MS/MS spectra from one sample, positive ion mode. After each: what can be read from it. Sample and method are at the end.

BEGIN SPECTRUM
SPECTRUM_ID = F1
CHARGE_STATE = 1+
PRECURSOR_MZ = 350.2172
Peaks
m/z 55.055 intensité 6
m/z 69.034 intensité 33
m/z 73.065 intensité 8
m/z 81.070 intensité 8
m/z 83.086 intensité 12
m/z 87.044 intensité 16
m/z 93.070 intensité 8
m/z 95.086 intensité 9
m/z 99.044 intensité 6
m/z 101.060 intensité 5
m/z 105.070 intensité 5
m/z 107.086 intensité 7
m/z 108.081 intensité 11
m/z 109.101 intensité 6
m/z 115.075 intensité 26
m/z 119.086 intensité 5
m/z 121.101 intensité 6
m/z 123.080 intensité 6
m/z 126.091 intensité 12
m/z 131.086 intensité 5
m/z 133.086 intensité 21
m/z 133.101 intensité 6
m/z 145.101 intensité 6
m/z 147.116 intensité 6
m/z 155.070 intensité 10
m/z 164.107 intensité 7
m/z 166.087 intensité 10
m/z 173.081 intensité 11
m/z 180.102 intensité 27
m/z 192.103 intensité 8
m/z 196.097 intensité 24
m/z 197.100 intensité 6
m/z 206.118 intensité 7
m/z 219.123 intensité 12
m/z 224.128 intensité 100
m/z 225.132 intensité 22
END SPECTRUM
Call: Ion formula probably C16H32NO7+. This scan alone may not settle the call. Confidence 0.78. Retention 3.6 min.
Peak assignments: m/z 219.123 C10H19O5+ (C6H13NO2 lost) | m/z 192.103 C11H14NO2+ (C5H18O5 lost) | m/z 180.102 C10H14NO2+ (C6H18O5 lost) | m/z 173.081 C8H13O4+ (C8H19NO3 lost) | m/z 166.087 C9H12NO2+ (C7H20O5 lost) | m/z 164.107 C10H14NO+ (C6H18O6 lost) | m/z 155.070 C8H11O3+ (C8H21NO4 lost) | m/z 147.116 C11H15+ | m/z 145.101 C11H13+ | m/z 133.101 C10H13+ | m/z 133.086 C6H13O3+ | m/z 131.086 C10H11+ | m/z 123.080 C8H11O+ | m/z 121.101 C9H13+ | m/z 119.086 C9H11+ | m/z 115.075 C6H11O2+ | m/z 109.101 C8H13+ | m/z 107.086 C8H11+ | m/z 105.070 C8H9+ | m/z 101.060 C5H9O2+ | m/z 99.044 C5H7O2+ | m/z 95.086 C7H11+ | m/z 93.070 C7H9+ | m/z 87.044 C4H7O2+ | m/z 83.086 C6H11+ | m/z 81.070 C6H9+ | m/z 73.065 C4H9O+ | m/z 69.034 C4H5O+ | m/z 55.055 C4H7+

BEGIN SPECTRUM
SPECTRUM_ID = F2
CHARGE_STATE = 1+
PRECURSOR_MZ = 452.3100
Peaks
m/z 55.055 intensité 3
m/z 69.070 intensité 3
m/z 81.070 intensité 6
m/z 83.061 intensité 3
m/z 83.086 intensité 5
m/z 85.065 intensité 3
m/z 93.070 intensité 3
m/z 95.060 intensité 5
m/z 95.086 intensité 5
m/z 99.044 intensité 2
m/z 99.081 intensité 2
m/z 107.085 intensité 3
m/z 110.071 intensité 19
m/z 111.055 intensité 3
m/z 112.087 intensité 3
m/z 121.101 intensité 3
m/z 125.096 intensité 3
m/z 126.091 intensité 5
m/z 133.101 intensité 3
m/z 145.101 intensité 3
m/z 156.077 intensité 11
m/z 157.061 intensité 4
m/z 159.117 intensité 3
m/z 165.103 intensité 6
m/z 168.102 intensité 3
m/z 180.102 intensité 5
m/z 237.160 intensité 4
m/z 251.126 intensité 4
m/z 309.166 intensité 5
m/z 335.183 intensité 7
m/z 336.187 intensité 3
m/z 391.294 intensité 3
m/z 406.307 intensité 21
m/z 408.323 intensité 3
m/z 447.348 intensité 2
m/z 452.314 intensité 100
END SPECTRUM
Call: Ion formula probably C24H42N3O5+. This scan alone may not settle the call. Confidence 0.74. Retention 3.7 min.
Peak assignments: m/z 452.314 precursor | m/z 408.323 C23H42N3O3+ (CO2 lost) | m/z 406.307 C23H40N3O3+ (CH2O2 lost) | m/z 391.294 C23H39N2O3+ (CH3NO2 lost) | m/z 335.183 C17H25N3O4+• | m/z 251.126 C12H17N3O3+• | m/z 237.160 C13H21N2O2+ | m/z 180.102 C10H14NO2+ | m/z 168.102 C9H14NO2+ | m/z 165.103 C9H13N2O+ | m/z 159.117 C12H15+ | m/z 157.061 C6H9N2O3+ | m/z 156.077 C6H10N3O2+ | m/z 145.101 C11H13+ | m/z 133.101 C10H13+ | m/z 126.091 C7H12NO+ | m/z 125.096 C8H13O+ | m/z 121.101 C9H13+ | m/z 112.087 C5H10N3+ | m/z 111.055 C5H7N2O+ | m/z 110.071 C5H8N3+ | m/z 107.085 C8H11+ | m/z 99.081 C6H11O+ | m/z 99.044 C5H7O2+ | m/z 95.086 C7H11+ | m/z 95.060 C5H7N2+ | m/z 93.070 C7H9+ | m/z 85.065 C5H9O+ | m/z 83.086 C6H11+ | m/z 83.061 C4H7N2+ | m/z 81.070 C6H9+ | m/z 69.070 C5H9+ | m/z 55.055 C4H7+

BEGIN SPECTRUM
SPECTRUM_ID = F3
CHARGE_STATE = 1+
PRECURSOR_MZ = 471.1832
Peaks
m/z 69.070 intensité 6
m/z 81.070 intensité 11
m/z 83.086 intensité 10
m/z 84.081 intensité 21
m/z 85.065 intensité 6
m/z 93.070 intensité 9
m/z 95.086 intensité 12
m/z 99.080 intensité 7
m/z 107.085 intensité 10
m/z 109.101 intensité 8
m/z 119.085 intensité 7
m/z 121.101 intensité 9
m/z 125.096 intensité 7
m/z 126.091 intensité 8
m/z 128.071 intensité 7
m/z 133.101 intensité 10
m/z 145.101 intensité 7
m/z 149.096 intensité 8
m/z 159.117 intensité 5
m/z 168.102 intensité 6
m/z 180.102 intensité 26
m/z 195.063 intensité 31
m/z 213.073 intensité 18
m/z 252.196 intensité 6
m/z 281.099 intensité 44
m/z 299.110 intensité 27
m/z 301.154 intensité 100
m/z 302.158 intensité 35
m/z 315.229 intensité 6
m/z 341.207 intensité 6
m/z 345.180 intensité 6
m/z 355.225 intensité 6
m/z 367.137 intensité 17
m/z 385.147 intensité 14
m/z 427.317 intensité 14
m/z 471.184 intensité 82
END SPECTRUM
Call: Small ions: 168.102 C9H14NO2+, 159.117 C12H15+, 149.096 C10H13O+, 145.101 C11H13+, 133.101 C10H13+, 128.071 C6H10NO2+, 126.091 C7H12NO+, 125.096 C8H13O+, 121.101 C9H13+, 119.085 C9H11+, 109.101 C8H13+, 107.085 C8H11+, 99.080 C6H11O+, 95.086 C7H11+, 93.070 C7H9+, 85.065 C5H9O+, 84.081 C5H10N+, 83.086 C6H11+, 81.070 C6H9+, 69.070 C5H9+. Formula: undetermined. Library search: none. Retention 3.7 min.

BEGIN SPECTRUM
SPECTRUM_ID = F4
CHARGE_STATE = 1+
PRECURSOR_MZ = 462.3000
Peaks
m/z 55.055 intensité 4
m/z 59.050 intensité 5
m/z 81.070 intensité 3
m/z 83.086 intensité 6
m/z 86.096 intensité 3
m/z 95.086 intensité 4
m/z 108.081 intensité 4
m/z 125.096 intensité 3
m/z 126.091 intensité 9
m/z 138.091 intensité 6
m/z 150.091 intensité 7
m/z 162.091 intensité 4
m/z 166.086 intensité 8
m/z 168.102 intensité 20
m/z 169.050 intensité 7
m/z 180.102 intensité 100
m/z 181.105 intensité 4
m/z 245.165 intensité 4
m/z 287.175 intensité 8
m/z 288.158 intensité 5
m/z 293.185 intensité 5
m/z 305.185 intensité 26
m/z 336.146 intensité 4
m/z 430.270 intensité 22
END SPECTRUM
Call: Small ions: 150.091 C9H12NO+, 138.091 C8H12NO+, 126.091 C7H12NO+, 83.086 C6H11+. Formula: undetermined. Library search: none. Retention 3.7 min.

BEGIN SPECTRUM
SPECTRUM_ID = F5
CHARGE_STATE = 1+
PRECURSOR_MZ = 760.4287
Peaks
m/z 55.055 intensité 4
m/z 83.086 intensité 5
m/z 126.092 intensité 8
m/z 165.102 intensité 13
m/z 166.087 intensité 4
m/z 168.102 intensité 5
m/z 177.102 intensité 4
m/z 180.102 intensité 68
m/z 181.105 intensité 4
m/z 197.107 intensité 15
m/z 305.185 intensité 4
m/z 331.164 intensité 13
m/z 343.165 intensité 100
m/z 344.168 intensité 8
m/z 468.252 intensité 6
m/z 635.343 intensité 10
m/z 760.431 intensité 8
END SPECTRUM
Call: Small ions: 165.102 C9H13N2O+, 126.092 C7H12NO+, 83.086 C6H11+. Formula: undetermined. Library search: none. Retention 3.7 min.

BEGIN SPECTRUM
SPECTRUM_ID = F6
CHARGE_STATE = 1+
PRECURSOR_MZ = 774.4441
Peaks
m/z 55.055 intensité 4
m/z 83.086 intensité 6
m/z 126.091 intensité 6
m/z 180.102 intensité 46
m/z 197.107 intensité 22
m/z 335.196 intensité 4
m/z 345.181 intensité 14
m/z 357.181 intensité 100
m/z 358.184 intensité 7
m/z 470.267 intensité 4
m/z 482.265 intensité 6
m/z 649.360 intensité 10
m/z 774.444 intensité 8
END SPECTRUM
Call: Small ions: 126.091 C7H12NO+, 83.086 C6H11+. Formula: undetermined. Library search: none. Retention 3.7 min.

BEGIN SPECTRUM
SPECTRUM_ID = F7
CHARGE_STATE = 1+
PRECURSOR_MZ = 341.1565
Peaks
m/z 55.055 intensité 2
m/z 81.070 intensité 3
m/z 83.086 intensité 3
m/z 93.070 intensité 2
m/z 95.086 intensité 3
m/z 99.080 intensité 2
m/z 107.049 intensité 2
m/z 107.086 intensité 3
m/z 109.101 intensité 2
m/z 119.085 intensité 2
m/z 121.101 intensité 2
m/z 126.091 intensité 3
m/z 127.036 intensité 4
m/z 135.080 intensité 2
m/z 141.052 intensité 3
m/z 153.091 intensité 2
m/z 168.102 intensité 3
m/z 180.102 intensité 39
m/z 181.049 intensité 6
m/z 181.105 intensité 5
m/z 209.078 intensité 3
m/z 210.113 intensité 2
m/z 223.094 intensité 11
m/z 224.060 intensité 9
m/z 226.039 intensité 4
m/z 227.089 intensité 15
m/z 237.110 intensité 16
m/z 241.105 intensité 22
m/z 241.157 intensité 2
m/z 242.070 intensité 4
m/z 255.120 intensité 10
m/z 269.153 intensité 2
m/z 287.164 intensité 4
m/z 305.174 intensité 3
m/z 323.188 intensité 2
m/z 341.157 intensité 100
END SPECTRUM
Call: Small ions: 126.091 C7H12NO+, 119.085 C9H11+, 109.101 C8H13+, 107.086 C8H11+, 107.049 C7H7O+, 95.086 C7H11+, 83.086 C6H11+, 81.070 C6H9+, 55.055 C4H7+. Formula: undetermined. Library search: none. Retention 3.7 min.

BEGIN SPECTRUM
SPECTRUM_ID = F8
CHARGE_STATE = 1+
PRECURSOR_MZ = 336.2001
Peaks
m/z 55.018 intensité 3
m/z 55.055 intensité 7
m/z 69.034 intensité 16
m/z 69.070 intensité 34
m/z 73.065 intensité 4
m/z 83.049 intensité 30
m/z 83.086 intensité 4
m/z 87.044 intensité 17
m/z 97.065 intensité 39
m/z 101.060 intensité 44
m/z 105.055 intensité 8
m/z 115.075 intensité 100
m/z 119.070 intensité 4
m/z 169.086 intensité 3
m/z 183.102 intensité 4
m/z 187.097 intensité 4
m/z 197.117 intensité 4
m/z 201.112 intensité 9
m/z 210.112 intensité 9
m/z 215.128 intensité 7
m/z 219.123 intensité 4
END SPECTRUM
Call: Ion C15H30NO7+, likely [M+NH4]+ of C15H26O7; structure open. This scan alone may not settle the call. Confidence 0.76. Retention 3.8 min.
Peak assignments: m/z 219.123 C10H19O5+ (C5H11NO2 lost) | m/z 215.128 C11H19O4+ (C4H11NO3 lost) | m/z 201.112 C10H17O4+ (C5H13NO3 lost) | m/z 187.097 C9H15O4+ (C6H15NO3 lost) | m/z 183.102 C10H15O3+ (C5H15NO4 lost) | m/z 119.070 C5H11O3+ | m/z 115.075 C6H11O2+ | m/z 105.055 C4H9O3+ | m/z 101.060 C5H9O2+ | m/z 97.065 C6H9O+ | m/z 87.044 C4H7O2+ | m/z 83.049 C5H7O+ | m/z 69.070 C5H9+ | m/z 69.034 C4H5O+ | m/z 55.055 C4H7+

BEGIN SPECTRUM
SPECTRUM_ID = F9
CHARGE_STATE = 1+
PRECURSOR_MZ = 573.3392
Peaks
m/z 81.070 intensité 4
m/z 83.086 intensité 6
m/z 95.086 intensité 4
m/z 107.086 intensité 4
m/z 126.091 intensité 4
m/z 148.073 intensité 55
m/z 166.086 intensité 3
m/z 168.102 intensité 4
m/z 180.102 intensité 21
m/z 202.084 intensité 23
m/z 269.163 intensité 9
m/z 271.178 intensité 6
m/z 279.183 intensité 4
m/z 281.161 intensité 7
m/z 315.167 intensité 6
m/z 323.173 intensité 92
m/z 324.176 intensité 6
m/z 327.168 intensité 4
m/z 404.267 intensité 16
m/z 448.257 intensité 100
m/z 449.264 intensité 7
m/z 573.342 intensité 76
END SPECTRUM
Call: Composition C31H50NaO8+; not identified further. This ion alone may not settle the call. Retention 3.8 min.

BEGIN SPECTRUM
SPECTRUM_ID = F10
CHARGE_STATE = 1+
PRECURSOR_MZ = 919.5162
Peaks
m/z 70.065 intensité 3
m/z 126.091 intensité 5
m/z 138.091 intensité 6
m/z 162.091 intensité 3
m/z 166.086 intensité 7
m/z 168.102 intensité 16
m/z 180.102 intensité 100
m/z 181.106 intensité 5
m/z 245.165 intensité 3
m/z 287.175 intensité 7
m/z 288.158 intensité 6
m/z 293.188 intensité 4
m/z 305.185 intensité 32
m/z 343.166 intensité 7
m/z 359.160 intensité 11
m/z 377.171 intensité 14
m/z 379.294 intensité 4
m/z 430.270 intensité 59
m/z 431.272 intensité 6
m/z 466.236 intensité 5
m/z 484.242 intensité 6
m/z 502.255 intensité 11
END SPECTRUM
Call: Small ions: 138.091 C8H12NO+, 126.091 C7H12NO+. Formula: undetermined. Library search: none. Retention 3.9 min.

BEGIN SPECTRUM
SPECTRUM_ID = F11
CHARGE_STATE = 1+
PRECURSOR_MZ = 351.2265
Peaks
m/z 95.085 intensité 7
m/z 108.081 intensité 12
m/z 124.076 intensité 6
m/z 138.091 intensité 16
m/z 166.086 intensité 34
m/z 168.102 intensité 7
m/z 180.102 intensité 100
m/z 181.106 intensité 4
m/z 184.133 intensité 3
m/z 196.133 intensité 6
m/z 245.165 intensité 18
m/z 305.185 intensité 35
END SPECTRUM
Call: Losses from the precursor: C2H6O to 305.185. Small ions: 138.091 C8H12NO+, 124.076 C7H10NO+, 108.081 C7H10N+, 95.085 C7H11+. Candidate ion formulas, none certain: C19H31N2O4+ (score 0.32, explains 91%). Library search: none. Retention 3.9 min.

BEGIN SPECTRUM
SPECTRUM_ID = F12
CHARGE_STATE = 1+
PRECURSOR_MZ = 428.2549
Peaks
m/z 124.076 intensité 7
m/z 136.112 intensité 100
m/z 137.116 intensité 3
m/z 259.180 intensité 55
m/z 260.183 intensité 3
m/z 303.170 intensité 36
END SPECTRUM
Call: Small ions: 136.112 C9H14N+, 124.076 C7H10NO+. Candidate ion formulas, none certain: C24H34N3O4+ (score 0.17, explains 87%). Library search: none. Retention 3.9 min.

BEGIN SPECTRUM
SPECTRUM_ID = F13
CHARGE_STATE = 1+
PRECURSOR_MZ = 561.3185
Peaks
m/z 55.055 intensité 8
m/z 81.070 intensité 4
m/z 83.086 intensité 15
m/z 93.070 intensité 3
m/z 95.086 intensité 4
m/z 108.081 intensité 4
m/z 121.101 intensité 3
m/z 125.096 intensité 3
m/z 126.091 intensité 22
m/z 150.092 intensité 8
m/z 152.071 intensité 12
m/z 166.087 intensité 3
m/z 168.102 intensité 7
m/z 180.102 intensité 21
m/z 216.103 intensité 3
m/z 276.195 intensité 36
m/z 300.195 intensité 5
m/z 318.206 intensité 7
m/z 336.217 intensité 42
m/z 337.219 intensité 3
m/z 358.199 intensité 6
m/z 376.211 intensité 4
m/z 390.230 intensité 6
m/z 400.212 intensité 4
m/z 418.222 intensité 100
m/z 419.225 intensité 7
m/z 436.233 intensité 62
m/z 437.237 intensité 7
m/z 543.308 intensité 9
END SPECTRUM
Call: Small ions: 152.071 C8H10NO2+, 150.092 C9H12NO+, 126.091 C7H12NO+, 83.086 C6H11+, 55.055 C4H7+. Formula: undetermined. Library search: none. Retention 3.9 min.

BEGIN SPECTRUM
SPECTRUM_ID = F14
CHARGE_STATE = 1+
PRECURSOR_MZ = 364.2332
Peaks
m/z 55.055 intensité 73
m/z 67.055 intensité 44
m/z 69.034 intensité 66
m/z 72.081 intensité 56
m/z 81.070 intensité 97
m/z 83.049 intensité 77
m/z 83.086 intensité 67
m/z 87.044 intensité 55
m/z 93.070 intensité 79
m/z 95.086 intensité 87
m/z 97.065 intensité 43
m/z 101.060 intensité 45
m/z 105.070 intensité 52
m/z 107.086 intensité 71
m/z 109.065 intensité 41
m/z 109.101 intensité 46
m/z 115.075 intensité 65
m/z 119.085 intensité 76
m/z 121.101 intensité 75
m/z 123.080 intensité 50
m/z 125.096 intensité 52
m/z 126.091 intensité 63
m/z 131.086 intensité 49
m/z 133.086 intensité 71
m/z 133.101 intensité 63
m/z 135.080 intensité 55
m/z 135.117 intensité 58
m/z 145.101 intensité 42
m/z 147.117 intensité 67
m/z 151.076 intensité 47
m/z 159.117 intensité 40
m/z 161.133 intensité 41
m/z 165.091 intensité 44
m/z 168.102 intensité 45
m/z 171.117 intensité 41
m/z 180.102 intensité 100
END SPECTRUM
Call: Ion formula probably C17H34NO7+. This ion alone may not settle the call. Confidence 0.78. Retention 4.0 min.
Peak assignments: m/z 180.102 C10H14NO2+ (C7H20O5 lost) | m/z 171.117 C13H15+ (C4H19NO7 lost) | m/z 168.102 C9H14NO2+ (C8H20O5 lost) | m/z 165.091 C10H13O2+ (C7H21NO5 lost) | m/z 161.133 C12H17+ | m/z 159.117 C12H15+ | m/z 151.076 C9H11O2+ | m/z 147.117 C11H15+ | m/z 145.101 C11H13+ | m/z 135.117 C10H15+ | m/z 135.080 C9H11O+ | m/z 133.101 C10H13+ | m/z 133.086 C6H13O3+ | m/z 131.086 C10H11+ | m/z 126.091 C7H12NO+ | m/z 125.096 C8H13O+ | m/z 123.080 C8H11O+ | m/z 121.101 C9H13+ | m/z 119.085 C9H11+ | m/z 115.075 C6H11O2+ | m/z 109.101 C8H13+ | m/z 109.065 C7H9O+ | m/z 107.086 C8H11+ | m/z 105.070 C8H9+ | m/z 101.060 C5H9O2+ | m/z 97.065 C6H9O+ | m/z 95.086 C7H11+ | m/z 93.070 C7H9+ | m/z 87.044 C4H7O2+ | m/z 83.086 C6H11+ | m/z 83.049 C5H7O+ | m/z 81.070 C6H9+ | m/z 72.081 C4H10N+ | m/z 69.034 C4H5O+ | m/z 67.055 C5H7+ | m/z 55.055 C4H7+

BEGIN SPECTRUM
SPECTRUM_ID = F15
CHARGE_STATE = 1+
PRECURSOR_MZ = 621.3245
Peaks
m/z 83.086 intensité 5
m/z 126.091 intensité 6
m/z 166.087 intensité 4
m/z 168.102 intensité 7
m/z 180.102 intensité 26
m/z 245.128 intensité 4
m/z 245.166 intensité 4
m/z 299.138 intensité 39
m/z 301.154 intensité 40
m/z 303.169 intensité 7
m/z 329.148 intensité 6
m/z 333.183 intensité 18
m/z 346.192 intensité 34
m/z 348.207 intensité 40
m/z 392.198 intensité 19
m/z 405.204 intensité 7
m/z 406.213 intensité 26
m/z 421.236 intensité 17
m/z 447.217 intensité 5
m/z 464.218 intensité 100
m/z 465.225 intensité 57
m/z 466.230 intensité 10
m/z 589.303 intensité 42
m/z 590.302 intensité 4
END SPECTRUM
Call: Ion formula probably C34H45N4O7+. This scan alone may not settle the call. Confidence 0.67. Retention 4.0 min.
Peak assignments: m/z 589.303 C33H41N4O6+ (CH4O lost) | m/z 465.225 C26H31N3O5+• | m/z 464.218 C26H30N3O5+ (C8H15NO2 lost) | m/z 447.217 C28H31O5+ (C6H14N4O2 lost) | m/z 406.213 C24H28N3O3+ | m/z 405.204 C21H29N2O6+ | m/z 392.198 C23H26N3O3+ | m/z 348.207 C22H26N3O+ | m/z 346.192 C22H24N3O+ | m/z 333.183 C21H23N3O+• | m/z 329.148 C18H21N2O4+ | m/z 303.169 C17H23N2O3+ | m/z 301.154 C17H21N2O3+ | m/z 299.138 C17H19N2O3+ | m/z 245.166 C15H21N2O+ | m/z 245.128 C14H17N2O2+ | m/z 180.102 C10H14NO2+ | m/z 168.102 C9H14NO2+ | m/z 166.087 C9H12NO2+ | m/z 126.091 C7H12NO+ | m/z 83.086 C6H11+

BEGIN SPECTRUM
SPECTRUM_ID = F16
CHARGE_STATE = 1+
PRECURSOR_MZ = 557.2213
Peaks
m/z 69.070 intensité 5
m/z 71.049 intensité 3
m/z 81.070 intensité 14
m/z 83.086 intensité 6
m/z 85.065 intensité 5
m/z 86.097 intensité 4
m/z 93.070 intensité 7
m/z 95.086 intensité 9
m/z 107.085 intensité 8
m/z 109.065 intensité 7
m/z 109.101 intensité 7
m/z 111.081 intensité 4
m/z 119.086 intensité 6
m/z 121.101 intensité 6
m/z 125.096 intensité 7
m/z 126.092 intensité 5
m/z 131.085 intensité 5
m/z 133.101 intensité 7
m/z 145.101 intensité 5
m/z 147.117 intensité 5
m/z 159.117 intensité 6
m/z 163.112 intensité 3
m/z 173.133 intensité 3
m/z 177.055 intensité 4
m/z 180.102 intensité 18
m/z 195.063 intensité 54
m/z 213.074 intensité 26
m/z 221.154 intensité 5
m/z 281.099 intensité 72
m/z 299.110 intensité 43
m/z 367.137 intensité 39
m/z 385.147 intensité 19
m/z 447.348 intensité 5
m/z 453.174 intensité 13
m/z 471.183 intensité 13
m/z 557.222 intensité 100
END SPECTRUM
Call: [M+Na]+ of C24H38O13, probably CC(O)CC(=O)OC(C)CC(=O)OC(C)CC(=O)OC(C)CC(=O)OC(C)CC(=O)OC(C)CC(=O)O. Likely class: Carboxylic acids and derivatives. Confidence 0.76. Retention 4.1 min.
Peak assignments: m/z 557.222 precursor | m/z 471.183 C20H32NaO11+ (C4H6O2 lost) | m/z 385.147 C16H26NaO9+ (C8H12O4 lost) | m/z 367.137 C16H24NaO8+ (C8H14O5 lost) | m/z 299.110 C12H20NaO7+ | m/z 281.099 C12H18NaO6+ | m/z 221.154 C14H21O2+ | m/z 213.074 C8H14NaO5+ | m/z 195.063 C8H12NaO4+ | m/z 177.055 C10H9O3+ | m/z 173.133 C13H17+ | m/z 159.117 C12H15+ | m/z 147.117 C11H15+ | m/z 145.101 C11H13+ | m/z 133.101 C10H13+ | m/z 131.085 C10H11+ | m/z 125.096 C8H13O+ | m/z 121.101 C9H13+ | m/z 119.086 C9H11+ | m/z 111.081 C7H11O+ | m/z 109.101 C8H13+ | m/z 109.065 C7H9O+ | m/z 107.085 C8H11+ | m/z 95.086 C7H11+ | m/z 93.070 C7H9+ | m/z 85.065 C5H9O+ | m/z 83.086 C6H11+ | m/z 81.070 C6H9+ | m/z 69.070 C5H9+
Ranked candidates for C24H38O13 [M+Na]+: CC(O)CC(=O)OC(C)CC(=O)OC(C)CC(=O)OC(C)CC(=O)OC(C)CC(=O)OC(C)CC(=O)O, p=0.76 | something else, p=0.24

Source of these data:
Sample origin: Homo sapiens
Mass spectrometer: Q Exactive
Sample: clinical group: healthy; method: C18 positive ESI, Q Exactive; material: feces; extract: ethanol-water (9:1)
Project: Amerindians UrbanizationGradient
